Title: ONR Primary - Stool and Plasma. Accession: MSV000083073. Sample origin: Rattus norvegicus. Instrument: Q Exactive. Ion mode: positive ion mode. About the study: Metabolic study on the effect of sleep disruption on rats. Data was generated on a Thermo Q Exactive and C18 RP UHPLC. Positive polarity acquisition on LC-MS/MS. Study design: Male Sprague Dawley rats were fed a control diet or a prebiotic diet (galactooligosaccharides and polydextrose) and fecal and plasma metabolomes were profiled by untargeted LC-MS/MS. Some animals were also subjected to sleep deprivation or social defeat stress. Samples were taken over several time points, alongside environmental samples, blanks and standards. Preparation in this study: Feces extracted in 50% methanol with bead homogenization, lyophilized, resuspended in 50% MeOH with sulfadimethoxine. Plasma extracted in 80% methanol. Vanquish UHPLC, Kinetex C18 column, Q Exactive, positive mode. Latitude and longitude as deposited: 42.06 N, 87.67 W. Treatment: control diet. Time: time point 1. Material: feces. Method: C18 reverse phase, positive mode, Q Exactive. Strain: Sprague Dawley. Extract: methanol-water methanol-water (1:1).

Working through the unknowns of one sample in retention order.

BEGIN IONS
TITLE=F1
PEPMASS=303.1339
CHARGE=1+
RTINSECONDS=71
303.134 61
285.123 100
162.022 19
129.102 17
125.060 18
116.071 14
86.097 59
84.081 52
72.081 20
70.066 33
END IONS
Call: Candidate ion formulas, none certain: C16H19N2O4+ (77% of fragment height). If right, neutral C16H18N2O4, [M+H]+. If C16H19N2O4+: fragment formulas: 285.123 C16H17N2O3+, 129.102 C6H13N2O+, 125.060 C7H9O2+, 116.071 C5H10NO2+, 86.097 C5H12N+, 84.081 C5H10N+, 72.081 C4H10N+, 70.066 C4H8N+.

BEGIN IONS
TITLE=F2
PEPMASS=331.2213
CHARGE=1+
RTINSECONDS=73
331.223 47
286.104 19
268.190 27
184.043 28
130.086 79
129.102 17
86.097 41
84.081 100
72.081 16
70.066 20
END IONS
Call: C16H31N2O5+; most likely C16H30N2O5 as [M+H]+. No structure assigned. This scan alone may not settle the call.
Ranked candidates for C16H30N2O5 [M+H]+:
- NC(CCCCNC(=O)CCCCCCCCC(=O)O)C(=O)O (in silico) (10%)
- NCCCCC(NC(=O)CCCCCCCCC(=O)O)C(=O)O (in silico) (6%)
- something else (84%)
Peaks:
- m/z 331.223 C16H31N2O5+ (precursor)
- m/z 130.086 C6H12NO2+
- m/z 129.102 C6H13N2O+
- m/z 86.097 C5H12N+
- m/z 84.081 C5H10N+
- m/z 72.081 C4H10N+
- m/z 70.066 C4H8N+

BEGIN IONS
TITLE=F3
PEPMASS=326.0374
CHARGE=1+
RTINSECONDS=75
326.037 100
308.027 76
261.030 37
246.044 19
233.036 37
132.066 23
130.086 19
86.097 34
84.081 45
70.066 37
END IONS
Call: Tentative composition C11H12N5O3S2+.

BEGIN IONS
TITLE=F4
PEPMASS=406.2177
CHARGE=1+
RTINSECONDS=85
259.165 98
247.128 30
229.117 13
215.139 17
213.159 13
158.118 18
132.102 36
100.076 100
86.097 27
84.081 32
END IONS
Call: C17H32N3O8+; most likely C17H31N3O8 as [M+H]+. No structure assigned.
Peaks:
- m/z 259.165 C12H23N2O4+ loss of C5H9NO4
- m/z 215.139 C10H19N2O3+ loss of C7H13NO5
- m/z 213.159 C11H21N2O2+ loss of C6H11NO6
- m/z 158.118 C8H16NO2+
- m/z 132.102 C6H14NO2+
- m/z 100.076 C5H10NO+
- m/z 86.097 C5H12N+
- m/z 84.081 C5H10N+

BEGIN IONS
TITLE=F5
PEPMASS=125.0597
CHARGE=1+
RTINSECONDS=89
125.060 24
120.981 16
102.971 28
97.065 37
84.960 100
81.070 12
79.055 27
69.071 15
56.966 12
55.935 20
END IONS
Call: The ion is C7H9O2+. This scan alone may not settle the call. Much of the strong signal is not assigned to this ion.

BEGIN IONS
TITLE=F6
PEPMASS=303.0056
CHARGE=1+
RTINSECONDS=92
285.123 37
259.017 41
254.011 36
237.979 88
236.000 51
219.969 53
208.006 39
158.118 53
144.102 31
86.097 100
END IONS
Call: Precursor loses CO2 to 259.017. By mass alone: 86.097 C5H12N+.

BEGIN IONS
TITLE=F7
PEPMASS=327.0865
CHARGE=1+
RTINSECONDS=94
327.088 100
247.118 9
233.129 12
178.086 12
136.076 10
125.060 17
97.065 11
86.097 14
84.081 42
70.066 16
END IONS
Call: By mass alone: 136.076 C8H10NO+, 125.060 C7H9O2+, 97.065 C6H9O+, 86.097 C5H12N+, 84.081 C5H10N+, 70.066 C4H8N+.

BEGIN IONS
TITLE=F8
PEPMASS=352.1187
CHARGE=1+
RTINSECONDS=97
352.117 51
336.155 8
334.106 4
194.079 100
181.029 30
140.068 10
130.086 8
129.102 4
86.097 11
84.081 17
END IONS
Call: Tentative composition C15H23NNaO5S+. Another ion of the same compound would help confirm this.
Peaks:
- m/z 352.117 C15H23NNaO5S+ (precursor)
- m/z 194.079 C8H13NNaO3+ loss of C7H10O2S
- m/z 140.068 C5H11NNaO2+
- m/z 130.086 C6H12NO2+
- m/z 86.097 C5H12N+
- m/z 84.081 C5H10N+

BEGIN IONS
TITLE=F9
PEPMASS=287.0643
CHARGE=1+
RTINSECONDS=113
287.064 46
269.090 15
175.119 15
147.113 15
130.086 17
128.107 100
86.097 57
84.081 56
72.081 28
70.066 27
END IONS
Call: By mass alone: 147.113 C6H15N2O2+, 130.086 C6H12NO2+, 86.097 C5H12N+, 84.081 C5H10N+, 72.081 C4H10N+, 70.066 C4H8N+.

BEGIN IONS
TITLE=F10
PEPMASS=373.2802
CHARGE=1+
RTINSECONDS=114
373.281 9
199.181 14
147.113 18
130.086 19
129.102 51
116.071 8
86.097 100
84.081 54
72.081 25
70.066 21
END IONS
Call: [M+H]+ of C18H36N4O4; a weak lead is Lys-Ile-Leu, CCC(C)C(NC(=O)C(N)CCCCN)C(=O)NC(CC(C)C)C(=O)O or something close to it. Likely class: Polypeptides.
Peaks:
- m/z 373.281 C18H37N4O4+ (precursor)
- m/z 199.181 C11H23N2O+ loss of C7H14N2O3
- m/z 147.113 C6H15N2O2+
- m/z 130.086 C6H12NO2+
- m/z 129.102 C6H13N2O+
- m/z 116.071 C5H10NO2+
- m/z 86.097 C5H12N+
- m/z 84.081 C5H10N+
- m/z 72.081 C4H10N+
- m/z 70.066 C4H8N+

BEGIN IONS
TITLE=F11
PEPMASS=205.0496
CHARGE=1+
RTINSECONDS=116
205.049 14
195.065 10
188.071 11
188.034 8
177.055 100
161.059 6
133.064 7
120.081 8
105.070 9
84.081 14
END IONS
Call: Precursor loses CO to 177.055.

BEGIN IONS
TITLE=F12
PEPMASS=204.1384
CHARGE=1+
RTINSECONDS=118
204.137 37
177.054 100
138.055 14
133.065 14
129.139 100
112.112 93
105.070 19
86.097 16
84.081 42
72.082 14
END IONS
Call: Tentative composition C13H18NO+. Another ion of the same compound would help confirm this.

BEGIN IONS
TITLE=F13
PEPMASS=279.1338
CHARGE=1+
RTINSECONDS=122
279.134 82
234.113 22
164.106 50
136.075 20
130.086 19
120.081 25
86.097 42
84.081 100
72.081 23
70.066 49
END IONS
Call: Tentative composition C14H19N2O4+. Another ion of the same compound would help confirm this.
Peaks:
- m/z 279.134 C14H19N2O4+ (precursor)
- m/z 234.113 C13H16NO3+ loss of CH3NO
- m/z 136.075 C8H10NO+ loss of C6H9NO3
- m/z 130.086 C6H12NO2+ loss of C8H7NO2
- m/z 120.081 C8H10N+ loss of C6H9NO4
- m/z 86.097 C5H12N+ loss of C9H7NO4
- m/z 84.081 C5H10N+ loss of C9H9NO4
- m/z 72.081 C4H10N+
- m/z 70.066 C4H8N+

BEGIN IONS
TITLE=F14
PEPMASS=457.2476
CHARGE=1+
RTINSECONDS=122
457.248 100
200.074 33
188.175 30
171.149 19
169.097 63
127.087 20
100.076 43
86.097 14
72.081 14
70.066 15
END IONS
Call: Candidate ion formulas, none certain: C21H37N4O5S+ (100% of fragment height). If right, neutral C21H36N4O5S, [M+H]+. If C21H37N4O5S+: assigned ions: 200.074 C9H14NO2S+, 188.175 C9H22N3O+, 171.149 C9H19N2O+, 169.097 C8H13N2O2+, 127.087 C6H11N2O+, 100.076 C5H10NO+, 86.097 C5H12N+, 72.081 C4H10N+, 70.066 C4H8N+.

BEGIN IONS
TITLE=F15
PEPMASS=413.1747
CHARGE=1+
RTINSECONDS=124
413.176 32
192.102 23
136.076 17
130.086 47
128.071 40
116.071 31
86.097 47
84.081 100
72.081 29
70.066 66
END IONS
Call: By mass alone: 136.076 C8H10NO+, 130.086 C6H12NO2+, 128.071 C6H10NO2+, 116.071 C5H10NO2+, 86.097 C5H12N+, 84.081 C5H10N+, 72.081 C4H10N+, 70.066 C4H8N+.

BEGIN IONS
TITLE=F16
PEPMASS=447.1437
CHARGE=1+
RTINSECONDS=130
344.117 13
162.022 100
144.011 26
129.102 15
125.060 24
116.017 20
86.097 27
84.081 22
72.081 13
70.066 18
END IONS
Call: By mass alone: 129.102 C6H13N2O+, 125.060 C7H9O2+, 86.097 C5H12N+, 84.081 C5H10N+, 72.081 C4H10N+, 70.066 C4H8N+. Candidate ion formulas, none certain: C19H23N6O5S+ (100% of fragment height).

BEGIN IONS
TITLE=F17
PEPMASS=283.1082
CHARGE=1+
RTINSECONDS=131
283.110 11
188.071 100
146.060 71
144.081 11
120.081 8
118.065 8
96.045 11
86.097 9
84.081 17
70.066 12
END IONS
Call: Tentative composition C16H15N2O3+. This scan alone may not settle the call.
Ranked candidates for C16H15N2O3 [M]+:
- O=C(O)C(Cc1c[nH]c2ccccc12)[n+]1cccc(O)c1 (in silico) (18%)
- something else (82%)
Peaks:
- m/z 283.110 C16H15N2O3+ (precursor)
- m/z 188.071 C11H10NO2+ loss of C5H5NO
- m/z 146.060 C9H8NO+ loss of C7H7NO2
- m/z 144.081 C10H10N+ loss of C6H5NO3
- m/z 120.081 C8H10N+ loss of C8H5NO3
- m/z 118.065 C8H8N+ loss of C8H7NO3
- m/z 96.045 C5H6NO+ loss of C11H9NO2
- m/z 70.066 C4H8N+

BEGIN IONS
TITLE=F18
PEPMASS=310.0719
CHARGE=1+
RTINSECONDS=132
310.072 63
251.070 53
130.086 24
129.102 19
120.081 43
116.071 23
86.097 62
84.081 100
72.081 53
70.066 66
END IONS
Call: By mass alone: 130.086 C6H12NO2+, 129.102 C6H13N2O+, 116.071 C5H10NO2+, 86.097 C5H12N+, 84.081 C5H10N+, 72.081 C4H10N+, 70.066 C4H8N+. Candidate ion formulas, none certain: C14H13FNO6+ (79% of fragment height).

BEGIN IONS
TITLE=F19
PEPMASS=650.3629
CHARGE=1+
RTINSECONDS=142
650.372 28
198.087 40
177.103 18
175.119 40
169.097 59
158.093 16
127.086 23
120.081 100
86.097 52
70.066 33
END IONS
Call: By mass alone: 158.093 C6H12N3O2+, 127.086 C6H11N2O+, 120.081 C8H10N+, 86.097 C5H12N+, 70.066 C4H8N+.

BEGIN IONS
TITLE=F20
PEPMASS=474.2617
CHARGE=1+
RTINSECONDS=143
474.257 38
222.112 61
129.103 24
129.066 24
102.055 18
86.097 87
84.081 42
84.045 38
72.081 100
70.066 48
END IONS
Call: Likely Di-dihydrocaffeoyl spermidine, O=C(CCc1ccc(O)c(O)c1)NCCCCNCCCNC(=O)CCc1ccc(O)c(O)c1 or a close isomer (C25H35N3O6, [M+H]+).
Ranked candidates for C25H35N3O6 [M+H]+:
- Di-dihydrocaffeoyl spermidine, O=C(CCc1ccc(O)c(O)c1)NCCCCNCCCNC(=O)CCc1ccc(O)c(O)c1 (49%)
- NCCCNCCCCN(C(=O)CCc1ccc(O)c(O)c1)C(=O)CCc1ccc(O)c(O)c1 (5%)
- NCCCCN(CCCNC(=O)CCc1ccc(O)c(O)c1)C(=O)CCc1ccc(O)c(O)c1 (4%)
- NCCCN(CCCCNC(=O)CCc1ccc(O)c(O)c1)C(=O)CCc1ccc(O)c(O)c1 (3%)
- something else (39%)
Peaks:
- m/z 474.257 C25H36N3O6+ (precursor)
- m/z 222.112 C12H16NO3+
- m/z 129.103 C6H13N2O+
- m/z 129.066 C5H9N2O2+
- m/z 102.055 C4H8NO2+
- m/z 86.097 C5H12N+
- m/z 84.081 C5H10N+
- m/z 84.045 C4H6NO+
- m/z 72.081 C4H10N+
- m/z 70.066 C4H8N+

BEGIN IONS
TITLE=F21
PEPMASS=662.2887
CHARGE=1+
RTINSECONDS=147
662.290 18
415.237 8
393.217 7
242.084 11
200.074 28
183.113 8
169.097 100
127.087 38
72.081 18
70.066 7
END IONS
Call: By mass alone: 127.087 C6H11N2O+, 72.081 C4H10N+, 70.066 C4H8N+. Candidate ion formulas, none certain: C36H44N3O7S+ (100% of fragment height).

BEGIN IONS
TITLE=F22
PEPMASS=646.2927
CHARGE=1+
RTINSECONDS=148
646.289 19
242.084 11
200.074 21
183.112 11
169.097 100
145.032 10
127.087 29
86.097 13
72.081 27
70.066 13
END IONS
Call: By mass alone: 127.087 C6H11N2O+, 86.097 C5H12N+, 72.081 C4H10N+, 70.066 C4H8N+.

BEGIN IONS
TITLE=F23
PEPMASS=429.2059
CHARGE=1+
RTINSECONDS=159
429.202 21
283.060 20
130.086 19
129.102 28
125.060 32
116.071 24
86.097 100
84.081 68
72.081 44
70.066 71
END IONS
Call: By mass alone: 130.086 C6H12NO2+, 129.102 C6H13N2O+, 125.060 C7H9O2+, 116.071 C5H10NO2+, 86.097 C5H12N+, 84.081 C5H10N+, 72.081 C4H10N+, 70.066 C4H8N+.

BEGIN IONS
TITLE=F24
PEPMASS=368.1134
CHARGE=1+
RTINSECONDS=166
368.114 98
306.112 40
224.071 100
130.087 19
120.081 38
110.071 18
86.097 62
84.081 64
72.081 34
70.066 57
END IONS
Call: By mass alone: 130.087 C6H12NO2+, 120.081 C8H10N+, 110.071 C5H8N3+, 86.097 C5H12N+, 84.081 C5H10N+, 72.081 C4H10N+, 70.066 C4H8N+. Candidate ion formulas, none certain: C21H14N5O2+ (84% of fragment height).

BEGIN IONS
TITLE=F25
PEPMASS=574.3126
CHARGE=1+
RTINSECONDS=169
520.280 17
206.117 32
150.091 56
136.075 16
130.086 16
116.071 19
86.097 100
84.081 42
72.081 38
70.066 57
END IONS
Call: By mass alone: 130.086 C6H12NO2+, 116.071 C5H10NO2+, 86.097 C5H12N+, 84.081 C5H10N+, 72.081 C4H10N+, 70.066 C4H8N+.

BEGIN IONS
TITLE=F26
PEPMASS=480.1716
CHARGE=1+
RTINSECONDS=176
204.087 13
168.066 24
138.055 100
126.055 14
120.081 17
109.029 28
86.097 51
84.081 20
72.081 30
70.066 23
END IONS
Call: Candidate ion formulas, none certain: C19H30NO13+ (93% of fragment height). If C19H30NO13+: assigned ions: 204.087 C8H14NO5+, 168.066 C8H10NO3+, 109.029 C6H5O2+.

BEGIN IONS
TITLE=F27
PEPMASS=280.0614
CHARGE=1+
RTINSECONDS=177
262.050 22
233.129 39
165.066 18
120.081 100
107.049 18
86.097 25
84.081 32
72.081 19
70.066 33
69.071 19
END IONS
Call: By mass alone: 86.097 C5H12N+, 84.081 C5H10N+, 72.081 C4H10N+, 70.066 C4H8N+, 69.071 C5H9+.

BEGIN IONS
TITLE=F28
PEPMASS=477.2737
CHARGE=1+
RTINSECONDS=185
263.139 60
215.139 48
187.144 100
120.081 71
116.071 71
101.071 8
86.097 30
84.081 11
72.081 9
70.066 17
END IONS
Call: Candidate ion formulas, none certain: C29H37N2O4+ (87% of fragment height). If right, neutral C29H36N2O4, [M+H]+. If C29H37N2O4+: main product ions: 263.139 C14H19N2O3+, 215.139 C10H19N2O3+, 187.144 C9H19N2O2+, 120.081 C8H10N+, 116.071 C5H10NO2+, 101.071 C4H9N2O+, 86.097 C5H12N+, 84.081 C5H10N+, 72.081 C4H10N+, 70.066 C4H8N+.

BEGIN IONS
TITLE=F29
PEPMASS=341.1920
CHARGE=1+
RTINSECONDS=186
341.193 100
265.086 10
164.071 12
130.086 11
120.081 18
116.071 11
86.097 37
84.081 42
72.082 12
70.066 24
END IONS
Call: By mass alone: 130.086 C6H12NO2+, 120.081 C8H10N+, 116.071 C5H10NO2+, 86.097 C5H12N+, 84.081 C5H10N+, 70.066 C4H8N+.

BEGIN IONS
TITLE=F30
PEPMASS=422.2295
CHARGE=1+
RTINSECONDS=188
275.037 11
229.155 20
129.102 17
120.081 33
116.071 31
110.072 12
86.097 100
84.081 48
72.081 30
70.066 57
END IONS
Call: C21H32N3O6+; most likely C21H31N3O6 as [M+H]+. No structure assigned. This scan alone may not settle the call.
Peaks:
- m/z 229.155 C11H21N2O3+ loss of C10H11NO3
- m/z 129.102 C6H13N2O+
- m/z 120.081 C8H10N+
- m/z 116.071 C5H10NO2+
- m/z 110.072 C5H8N3+
- m/z 86.097 C5H12N+
- m/z 84.081 C5H10N+
- m/z 72.081 C4H10N+
- m/z 70.066 C4H8N+
